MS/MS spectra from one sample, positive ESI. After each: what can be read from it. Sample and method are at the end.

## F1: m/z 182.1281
Mz 82.0643 Int 5.4 [C5H8N+]
Mz 95.0488 Int 5.1 [C6H7O+]
Mz 108.0440 Int 4.8 [C6H6NO+]
Mz 110.0699 Int 4.5
Mz 110.0960 Int 4.5 [C7H12N+]
Mz 112.1132 Int 8.2
Mz 113.0597 Int 4.4
Mz 115.0541 Int 5.4
Mz 124.0482 Int 5.7
Mz 124.0872 Int 5.5 [C6H10N3+]
Mz 126.0634 Int 18.0
Mz 137.0720 Int 6.6 [C7H9N2O+]
Mz 138.0651 Int 93.7
Mz 152.0813 Int 45.6 [C7H10N3O+]
Mz 153.0892 Int 100.0 [C7H11N3O+•]
Mz 154.0909 Int 9.0
Mz 163.1223 Int 4.2
Mz 168.0690 Int 4.4
Mz 180.1015 Int 8.3
Mz 182.1257 Int 22.3
Assignment: Ion C9H16N3O+, likely [M+H]+ of C9H15N3O; structure open. This scan alone may not settle the call. Confidence 0.84. Eluted at 174 s.

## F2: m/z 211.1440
Mz 105.0467 Int 6.8
Mz 109.0747 Int 11.6
Mz 121.0767 Int 13.2 [C7H9N2+]
Mz 122.0845 Int 19.9 [C7H10N2+•]
Mz 133.0749 Int 7.8
Mz 135.0910 Int 32.6 [C8H11N2+]
Mz 136.1001 Int 67.1 [C8H12N2+•]
Mz 137.1063 Int 100.0
Mz 138.1105 Int 9.8
Mz 138.1277 Int 7.3 [C9H16N+]
Mz 147.0912 Int 8.8 [C9H11N2+]
Mz 149.1074 Int 32.6 [C9H13N2+]
Mz 150.1146 Int 23.0 [C9H14N2+•]
Mz 151.0853 Int 10.4
Mz 153.0623 Int 8.3
Mz 154.0745 Int 17.5 [C7H10N2O2+•]
Mz 159.0907 Int 12.0
Mz 160.0990 Int 17.9 [C10H12N2+•]
Mz 161.1062 Int 49.3
Mz 163.1206 Int 9.5
Mz 164.0965 Int 6.8
Mz 165.0992 Int 6.2
Mz 173.1079 Int 6.4
Mz 175.1225 Int 23.4 [C11H15N2+]
Mz 181.0495 Int 7.7
Mz 190.0622 Int 6.9
Mz 193.1339 Int 27.8 [C11H17N2O+]
Mz 211.1432 Int 28.7 [C11H19N2O2+ precursor]
Assignment: Ion C11H19N2O2+, likely [M+H]+ of C11H18N2O2; structure open. Likely class: Diazines. Confidence 0.97. Eluted at 188 s.

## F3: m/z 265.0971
Mz 142.1213 Int 4.1
Mz 167.0609 Int 11.2 [C11H7N2+ from *c1nccc2c1[nH]c1ccccc12]
Mz 185.0705 Int 15.0 [C11H9N2O+]
Mz 205.0764 Int 5.3 [C14H9N2+]
Mz 206.0834 Int 100.0 [C14H10N2+•]
Mz 207.0896 Int 35.9
Mz 208.0959 Int 4.1
Mz 219.0922 Int 30.5 [C15H11N2+]
Mz 220.0965 Int 6.1
Mz 235.0863 Int 11.9 [C15H11N2O+]
Mz 247.0856 Int 40.0
Mz 248.0905 Int 11.0
Mz 265.0962 Int 91.0 [C16H13N2O2+ precursor]
Assignment: Likely Perlolyrine, OCc1ccc(-c2nccc3c2[nH]c2ccccc23)o1 (C16H12N2O2, [M+H]+). Confidence 0.73. Eluted at 237 s.
Ranked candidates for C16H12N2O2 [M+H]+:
Perlolyrine, OCc1ccc(-c2nccc3c2[nH]c2ccccc23)o1, p=0.73
other, p=0.27

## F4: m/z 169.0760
Mz 110.0601 Int 7.7
Mz 115.0537 Int 19.0 [C9H7+]
Mz 116.0575 Int 1.7
Mz 121.0725 Int 1.0
Mz 122.0863 Int 0.9
Mz 123.0895 Int 1.7
Mz 128.0612 Int 1.1
Mz 133.0777 Int 0.8
Mz 134.0836 Int 1.9
Mz 137.0726 Int 0.9
Mz 137.1074 Int 2.5
Mz 138.0729 Int 0.9
Mz 141.0583 Int 1.7
Mz 142.0650 Int 9.6 [C10H8N+]
Mz 149.1119 Int 1.6
Mz 152.0722 Int 1.5
Mz 154.0648 Int 0.9
Mz 155.0671 Int 1.4
Mz 167.0585 Int 0.9
Mz 167.1535 Int 1.2
Mz 169.0760 Int 100.0 [C11H9N2+ precursor]
Assignment: [M+H]+ of C11H8N2; best candidate, uncertain: Norharman, c1ccc2c(c1)[nH]c1cnccc12. This scan alone may not settle the call. Confidence 0.51. Eluted at 182 s.
Ranked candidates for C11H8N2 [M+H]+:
Norharman, c1ccc2c(c1)[nH]c1cnccc12, p=0.51
5-Carboline, c1ccc2c(c1)[nH]c1ccncc12, p=0.04
other, p=0.45

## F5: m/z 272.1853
Mz 83.0876 Int 8.2
Mz 85.0290 Int 100.0 [C4H5O2+]
Mz 103.0544 Int 6.0 [C8H7+]
Mz 114.0661 Int 13.7
Mz 126.0537 Int 5.0
Mz 129.0880 Int 5.1
Mz 130.0618 Int 4.5
Mz 144.1001 Int 16.5
Mz 213.1121 Int 41.6 [C11H17O4+]
Mz 214.1144 Int 5.5
Mz 270.1112 Int 5.0
Mz 272.1861 Int 36.1 [C14H26NO4+ precursor]
Assignment: Composition C14H26NO4+; not identified further. Likely class: Fatty Acyls. This scan alone may not settle the call. Confidence 0.93. Eluted at 208 s.

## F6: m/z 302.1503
Mz 114.0538 Int 5.0
Mz 116.0706 Int 7.2 [C5H10NO2+]
Mz 130.0650 Int 10.9 [C9H8N+]
Mz 132.0810 Int 32.0 [C9H10N+]
Mz 142.0632 Int 9.4
Mz 144.0806 Int 5.0 [C10H10N+]
Mz 159.0916 Int 100.0 [C10H11N2+]
Mz 160.0937 Int 10.1
Mz 170.0602 Int 18.3 [C11H8NO+]
Mz 172.0762 Int 5.2 [C11H10NO+]
Mz 185.0742 Int 6.4
Mz 211.0877 Int 6.5 [C13H11N2O+]
Mz 283.1116 Int 6.4
Assignment: [M+H]+ of C16H19N3O3; probably trp-pro, NC(Cc1c[nH]c2ccccc12)C(=O)N1CCCC1C(=O)O or a near isomer. Likely class: Carboxylic acids and derivatives. Confidence 0.82. Eluted at 197 s.
Ranked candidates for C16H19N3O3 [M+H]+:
trp-pro, NC(Cc1c[nH]c2ccccc12)C(=O)N1CCCC1C(=O)O, p=0.82
other, p=0.18

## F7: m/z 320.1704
Mz 85.0288 Int 13.6 [C4H5O2+]
Mz 86.0973 Int 7.6 [C5H12N+]
Mz 88.0396 Int 20.3 [C3H6NO2+]
Mz 98.0967 Int 7.7 [C6H12N+]
Mz 103.0392 Int 100.0 [C4H7O3+]
Mz 104.0434 Int 8.2
Mz 110.0686 Int 5.0
Mz 116.1079 Int 14.2 [C6H14NO+]
Mz 127.0385 Int 5.2 [C6H7O3+]
Mz 131.0710 Int 42.3 [C6H11O3+]
Mz 144.1010 Int 42.5 [C7H14NO2+]
Mz 147.0521 Int 5.3
Mz 158.0807 Int 7.6 [C7H12NO3+]
Mz 159.0905 Int 5.7
Mz 174.0520 Int 6.5
Mz 176.1106 Int 5.4
Mz 193.0672 Int 5.2
Mz 203.1206 Int 5.2
Mz 204.0877 Int 6.3 [C8H14NO5+]
Mz 214.0880 Int 5.0
Mz 230.0928 Int 5.3
Mz 230.1171 Int 5.5 [C14H16NO2+]
Mz 254.0795 Int 7.3
Mz 259.1378 Int 5.6
Mz 274.1183 Int 7.8
Mz 301.1571 Int 6.1
Mz 302.1133 Int 7.0
Mz 318.1463 Int 8.4
Assignment: Ion C14H26NO7+, likely [M+H]+ of C14H25NO7; structure open. Confidence 0.90. Eluted at 184 s.

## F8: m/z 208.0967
Mz 77.0400 Int 7.9
Mz 79.0555 Int 24.3
Mz 80.0505 Int 15.0 [C5H6N+]
Mz 94.0666 Int 12.0
Mz 95.0474 Int 11.3
Mz 105.0568 Int 29.3 [C7H7N+•]
Mz 106.0654 Int 100.0 [C7H8N+]
Mz 107.0674 Int 8.5
Mz 108.0443 Int 81.8 [C6H6NO+]
Mz 109.0462 Int 7.3
Mz 121.0607 Int 6.5
Mz 122.0637 Int 7.1
Mz 123.0728 Int 6.4
Mz 124.0756 Int 6.0 [C7H10NO+]
Mz 134.0595 Int 95.8 [C8H8NO+]
Mz 135.0641 Int 12.4
Mz 135.0944 Int 5.9
Mz 136.0753 Int 7.7 [C8H10NO+]
Mz 147.0900 Int 5.7
Mz 149.1060 Int 6.3
Mz 152.0694 Int 21.0
Mz 161.1071 Int 6.1
Mz 164.1049 Int 5.5
Mz 178.0890 Int 8.2
Mz 178.1182 Int 5.0
Mz 179.0707 Int 7.8 [C10H11O3+]
Mz 182.0846 Int 6.4
Mz 183.0921 Int 13.9
Assignment: [M+H]+ of C11H13NO3; best candidate, uncertain: Hydrastinine, CN1CCc2cc3c(cc2C1O)OCO3. This scan alone may not settle the call. Confidence 0.52. Eluted at 220 s.
Ranked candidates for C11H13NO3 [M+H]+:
Hydrastinine, CN1CCc2cc3c(cc2C1O)OCO3, p=0.52
other, p=0.48

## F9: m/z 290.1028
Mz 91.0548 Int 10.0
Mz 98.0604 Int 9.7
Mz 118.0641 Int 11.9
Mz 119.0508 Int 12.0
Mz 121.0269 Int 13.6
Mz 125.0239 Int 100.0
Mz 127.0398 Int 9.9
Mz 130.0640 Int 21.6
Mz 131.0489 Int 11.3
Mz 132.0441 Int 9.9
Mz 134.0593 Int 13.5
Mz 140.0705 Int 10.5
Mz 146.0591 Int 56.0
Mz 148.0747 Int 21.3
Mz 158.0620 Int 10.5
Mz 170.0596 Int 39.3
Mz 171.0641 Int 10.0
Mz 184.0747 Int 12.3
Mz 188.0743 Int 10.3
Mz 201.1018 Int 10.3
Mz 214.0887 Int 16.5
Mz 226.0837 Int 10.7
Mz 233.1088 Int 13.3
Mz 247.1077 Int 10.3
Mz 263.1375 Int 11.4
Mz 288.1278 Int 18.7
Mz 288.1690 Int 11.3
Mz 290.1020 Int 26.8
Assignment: Ion formula probably C15H16NO5+. Eluted at 225 s.

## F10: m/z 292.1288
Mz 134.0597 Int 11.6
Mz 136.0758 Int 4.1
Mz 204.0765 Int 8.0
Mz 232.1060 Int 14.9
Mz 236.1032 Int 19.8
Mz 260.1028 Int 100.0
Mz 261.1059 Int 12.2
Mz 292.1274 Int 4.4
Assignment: Mass differences fit CH4O to 260.1028. Candidate ion formulas, none certain: C14H18N3O4+, score 0.58. The first would be C14H17N3O4 as [M+H]+. Under C14H18N3O4+: peaks explained: 260.1028 C13H14N3O3+, 236.1032 C11H14N3O3+, 204.0765 C10H10N3O2+, 136.0758 C8H10NO+, 134.0597 C8H8NO+. Eluted at 185 s.

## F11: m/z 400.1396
Mz 112.0867 Int 4.9
Mz 120.0802 Int 5.0 [C8H10N+]
Mz 127.0377 Int 9.0
Mz 135.0605 Int 5.0
Mz 163.0829 Int 4.7
Mz 166.0972 Int 4.6
Mz 191.0849 Int 6.2 [C15H11+]
Mz 200.1056 Int 7.7
Mz 204.0766 Int 4.6
Mz 206.0881 Int 4.6
Mz 227.1207 Int 5.1
Mz 228.1003 Int 6.6
Mz 256.0963 Int 100.0 [C15H14NO3+]
Mz 257.1009 Int 25.2
Mz 258.1003 Int 5.8
Mz 267.1170 Int 7.0
Mz 272.0980 Int 5.4
Mz 274.1065 Int 64.0 [C15H16NO4+]
Mz 275.1092 Int 15.3
Mz 282.1122 Int 9.2 [C17H16NO3+]
Mz 283.1064 Int 6.7
Mz 338.1695 Int 5.3
Mz 354.1396 Int 8.8
Mz 357.1443 Int 5.1
Mz 382.1406 Int 4.6
Mz 397.1855 Int 4.9
Mz 398.1661 Int 7.7
Mz 400.1435 Int 13.5 [C21H22NO7+ precursor]
Assignment: Ion formula probably C21H22NO7+. This scan alone may not settle the call. Confidence 0.77. Eluted at 233 s.

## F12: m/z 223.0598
Mz 91.0554 Int 14.2
Mz 105.0380 Int 10.0
Mz 107.0509 Int 6.3
Mz 121.0293 Int 58.8 [C7H5O2+]
Mz 121.0641 Int 31.6 [C8H9O+]
Mz 133.0779 Int 7.6
Mz 134.0598 Int 10.7
Mz 135.0427 Int 46.3
Mz 135.0935 Int 12.2
Mz 136.0494 Int 10.1
Mz 136.0912 Int 9.9
Mz 145.0773 Int 16.7
Mz 147.0909 Int 7.4
Mz 148.0753 Int 6.7
Mz 149.0590 Int 21.6 [C9H9O2+]
Mz 149.1041 Int 9.7
Mz 150.0901 Int 6.9
Mz 152.0689 Int 9.7
Mz 163.1227 Int 7.1
Mz 164.0708 Int 6.5
Mz 176.0710 Int 10.6
Mz 177.0499 Int 8.8
Mz 177.1403 Int 9.0
Mz 195.0914 Int 8.2
Mz 205.0491 Int 100.0 [C11H9O4+]
Mz 205.1705 Int 13.5
Mz 206.0532 Int 7.8
Mz 223.0580 Int 11.6 [C11H11O5+ precursor]
Assignment: Ion formula probably C11H11O5+. This ion alone may not settle the call. Confidence 0.88. Eluted at 213 s.

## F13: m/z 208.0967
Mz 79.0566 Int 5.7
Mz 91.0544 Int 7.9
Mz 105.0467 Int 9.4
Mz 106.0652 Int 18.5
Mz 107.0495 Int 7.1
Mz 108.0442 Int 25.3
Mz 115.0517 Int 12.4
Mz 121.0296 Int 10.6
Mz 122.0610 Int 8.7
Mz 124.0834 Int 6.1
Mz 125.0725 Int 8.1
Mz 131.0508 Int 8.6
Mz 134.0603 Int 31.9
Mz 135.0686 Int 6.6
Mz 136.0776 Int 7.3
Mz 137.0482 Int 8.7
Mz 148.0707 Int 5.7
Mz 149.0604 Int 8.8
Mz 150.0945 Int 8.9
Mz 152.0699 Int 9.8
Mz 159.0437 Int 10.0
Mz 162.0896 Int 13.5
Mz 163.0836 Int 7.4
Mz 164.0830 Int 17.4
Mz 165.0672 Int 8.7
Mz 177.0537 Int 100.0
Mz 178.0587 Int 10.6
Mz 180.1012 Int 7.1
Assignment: Composition C11H14NO3+; not identified further. Eluted at 221 s.

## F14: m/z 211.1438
Mz 70.0660 Int 19.1 [C4H8N+]
Mz 86.0961 Int 13.2 [C5H12N+]
Mz 98.0604 Int 24.8 [C5H8NO+]
Mz 113.0702 Int 7.3 [C5H9N2O+]
Mz 114.0906 Int 17.5 [C6H12NO+]
Mz 121.0780 Int 6.4
Mz 122.0895 Int 5.9
Mz 127.0863 Int 6.8 [C6H11N2O+]
Mz 134.0590 Int 6.1
Mz 135.0914 Int 10.1 [C8H11N2+]
Mz 136.0756 Int 4.5 [C8H10NO+]
Mz 136.1003 Int 13.2 [C8H12N2+•]
Mz 137.1073 Int 21.9 [C8H13N2+]
Mz 138.1271 Int 49.2 [C9H16N+]
Mz 149.1051 Int 8.2
Mz 153.0602 Int 17.5
Mz 154.0729 Int 100.0 [C7H10N2O2+•]
Mz 155.0794 Int 10.0
Mz 155.1540 Int 25.0 [C9H19N2+]
Mz 163.1219 Int 23.3
Mz 175.1212 Int 5.4
Mz 181.0472 Int 27.7
Mz 183.1485 Int 46.2 [C10H19N2O+]
Mz 193.1362 Int 4.7
Mz 194.1178 Int 6.7 [C11H16NO2+]
Mz 209.0433 Int 6.9
Mz 209.1314 Int 6.2
Mz 211.1445 Int 62.5 [C11H19N2O2+ precursor]
Assignment: [M+H]+ of C11H18N2O2; probably Cyclo(proline-leucine), CC(C)CC1NC(=O)C2CCCN2C1=O or a near isomer. Likely class: Carboxylic acids and derivatives. Confidence 0.80. Eluted at 191 s.
Ranked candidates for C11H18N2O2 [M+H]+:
Cyclo(proline-leucine), CC(C)CC1NC(=O)C2CCCN2C1=O, p=0.80
other, p=0.20

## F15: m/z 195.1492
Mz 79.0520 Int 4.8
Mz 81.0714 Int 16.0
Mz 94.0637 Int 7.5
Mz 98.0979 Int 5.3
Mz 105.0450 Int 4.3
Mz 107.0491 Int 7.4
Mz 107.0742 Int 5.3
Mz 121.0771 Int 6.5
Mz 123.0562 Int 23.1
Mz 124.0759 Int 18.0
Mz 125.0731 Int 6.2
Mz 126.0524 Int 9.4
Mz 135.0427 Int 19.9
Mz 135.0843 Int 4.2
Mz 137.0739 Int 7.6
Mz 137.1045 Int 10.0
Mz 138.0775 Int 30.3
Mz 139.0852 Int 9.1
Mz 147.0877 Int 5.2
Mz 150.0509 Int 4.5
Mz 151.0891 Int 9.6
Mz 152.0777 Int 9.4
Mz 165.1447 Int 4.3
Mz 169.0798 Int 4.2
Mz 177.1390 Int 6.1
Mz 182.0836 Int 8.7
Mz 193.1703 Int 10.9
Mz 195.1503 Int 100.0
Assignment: Ion formula probably C11H19N2O+. Eluted at 224 s.

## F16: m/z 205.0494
Mz 77.0400 Int 5.0
Mz 91.0526 Int 5.9
Mz 95.0490 Int 10.4
Mz 103.0544 Int 5.4 [C8H7+]
Mz 105.0378 Int 18.4
Mz 106.0418 Int 11.8 [C7H6O+•]
Mz 107.0487 Int 11.5 [C7H7O+]
Mz 121.0281 Int 100.0 [C7H5O2+]
Mz 121.0649 Int 31.4 [C8H9O+]
Mz 122.0292 Int 6.8
Mz 122.0598 Int 10.7
Mz 130.0671 Int 4.2
Mz 134.0378 Int 11.5
Mz 134.0598 Int 5.9
Mz 135.0436 Int 44.6 [C8H7O2+]
Mz 136.0474 Int 4.3
Mz 146.0605 Int 4.7
Mz 147.0793 Int 4.3
Mz 149.0603 Int 12.1 [C9H9O2+]
Mz 161.0910 Int 4.6
Mz 162.0794 Int 6.0
Mz 205.0499 Int 47.1 [C11H9O4+ precursor]
Assignment: Ion C11H9O4+, likely [M+H]+ of C11H8O4; structure open. Confidence 0.70. Eluted at 210 s.
Ranked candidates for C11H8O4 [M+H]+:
3-hydroxy-2-(4-hydroxyphenyl)pyran-4-one, O=c1ccoc(-c2ccc(O)cc2)c1O, p=0.09
6-[(E)-2-(furan-2-yl)ethenyl]-4-hydroxypyran-2-one, O=c1cc(O)cc(C=Cc2ccco2)o1, p=0.05
other, p=0.86

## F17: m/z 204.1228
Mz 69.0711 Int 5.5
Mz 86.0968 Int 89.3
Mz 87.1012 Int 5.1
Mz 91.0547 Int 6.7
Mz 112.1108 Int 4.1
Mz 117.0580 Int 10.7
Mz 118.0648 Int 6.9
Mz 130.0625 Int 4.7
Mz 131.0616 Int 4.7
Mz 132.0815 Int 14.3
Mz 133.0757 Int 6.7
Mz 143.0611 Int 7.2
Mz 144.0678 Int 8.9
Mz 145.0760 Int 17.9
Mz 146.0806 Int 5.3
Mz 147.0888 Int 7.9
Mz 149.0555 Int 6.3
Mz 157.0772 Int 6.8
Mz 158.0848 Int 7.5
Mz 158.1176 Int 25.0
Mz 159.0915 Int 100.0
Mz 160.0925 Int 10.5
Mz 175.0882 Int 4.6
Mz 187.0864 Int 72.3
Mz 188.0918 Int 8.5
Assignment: Composition C9H18NO4+; not identified further. Much of the strong signal is not assigned to this ion. Eluted at 202 s.

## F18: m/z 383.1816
Mz 159.0554 Int 2.2 [C9H7N2O+]
Mz 173.0704 Int 4.6 [C10H9N2O+]
Mz 177.0661 Int 12.8 [C9H9N2O2+]
Mz 178.0732 Int 2.2
Mz 190.0736 Int 4.3 [C10H10N2O2+•]
Mz 191.0814 Int 15.0 [C10H11N2O2+]
Mz 192.0858 Int 2.3
Mz 205.0966 Int 3.3 [C11H13N2O2+]
Mz 207.0773 Int 2.3 [C10H11N2O3+]
Mz 215.0789 Int 2.3
Mz 221.0922 Int 4.6 [C11H13N2O3+]
Mz 233.0907 Int 13.0
Mz 234.0921 Int 2.3
Mz 235.0720 Int 3.4 [C11H11N2O4+]
Mz 251.1017 Int 9.4
Mz 269.1150 Int 3.5
Mz 287.1387 Int 3.4 [C16H19N2O3+]
Mz 291.1339 Int 5.1 [C15H19N2O4+]
Mz 305.1492 Int 31.8 [C16H21N2O4+]
Mz 306.1532 Int 5.9
Mz 319.1657 Int 3.1 [C17H23N2O4+]
Mz 321.1452 Int 3.5 [C16H21N2O5+]
Mz 335.1610 Int 7.8 [C17H23N2O5+]
Mz 347.1599 Int 14.0 [C18H23N2O5+]
Mz 348.1642 Int 2.4
Mz 365.1713 Int 28.0 [C18H25N2O6+]
Mz 366.1719 Int 4.0
Mz 383.1812 Int 100.0 [C18H27N2O7+ precursor]
Assignment: Ion C18H27N2O7+, likely [M+H]+ of C18H26N2O7; structure open. Confidence 0.72. Eluted at 187 s.

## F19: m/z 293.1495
Mz 121.0750 Int 4.3
Mz 133.0752 Int 6.5 [C8H9N2+]
Mz 161.0705 Int 27.1 [C9H9N2O+]
Mz 162.0751 Int 4.1
Mz 178.0743 Int 5.3
Mz 179.0815 Int 100.0 [C9H11N2O2+]
Mz 180.0840 Int 10.0
Mz 293.1493 Int 36.3 [C15H21N2O4+ precursor]
Assignment: Ion formula probably C15H21N2O4+. Confidence 0.70. Eluted at 209 s.

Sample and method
Source given for the study: food metagenome
Acquired on: maXis
Sample metadata: method: C18 reverse phase, positive ESI, maXis Impact HD; extract: ethanol-water; material: food
Data set: GFOP - Food - Plate1-26;28
Keywords: Food, Global FoodOmics, GFOP, Beverage
Accession: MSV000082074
